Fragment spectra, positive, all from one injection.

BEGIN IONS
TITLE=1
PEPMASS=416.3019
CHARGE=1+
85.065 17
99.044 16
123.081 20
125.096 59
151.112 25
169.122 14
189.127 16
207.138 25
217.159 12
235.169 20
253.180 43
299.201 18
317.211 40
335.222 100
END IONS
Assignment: Ranked ion formulas (unconfirmed): C22H42NO6+ 0.49. Low-mass fragments fit 169.122 C10H17O2+, 151.112 C10H15O+, 99.044 C5H7O2+, 85.065 C5H9O+. Retention 4.8 min.

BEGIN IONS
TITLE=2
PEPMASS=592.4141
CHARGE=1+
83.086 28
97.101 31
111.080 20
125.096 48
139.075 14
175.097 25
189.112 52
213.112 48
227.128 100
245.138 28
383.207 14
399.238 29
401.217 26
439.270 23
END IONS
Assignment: Low-mass fragments fit 111.080 C7H11O+, 97.101 C7H13+, 83.086 C6H11+. Retention 4.8 min.

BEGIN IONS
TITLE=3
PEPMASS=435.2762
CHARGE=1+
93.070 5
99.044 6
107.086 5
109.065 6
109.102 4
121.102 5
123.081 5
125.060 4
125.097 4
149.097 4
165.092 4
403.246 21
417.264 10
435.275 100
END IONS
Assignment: Tentative composition C25H39O6+. A better scan would help confirm this. Retention 4.8 min.
Fragment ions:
435.275 = C25H39O6+ (precursor)
417.264 = C25H37O5+ (H2O lost)
403.246 = C24H35O5+ (CH4O lost)
165.092 = C10H13O2+
149.097 = C10H13O+
125.060 = C7H9O2+
109.102 = C8H13+
109.065 = C7H9O+
107.086 = C8H11+
99.044 = C5H7O2+
93.070 = C7H9+

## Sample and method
Species named by the depositors: Homo sapiens
Instrument: Q Exactive
Extract: ethanol
Material: surface swab
Setting: house
Title: Homechem LCMS data
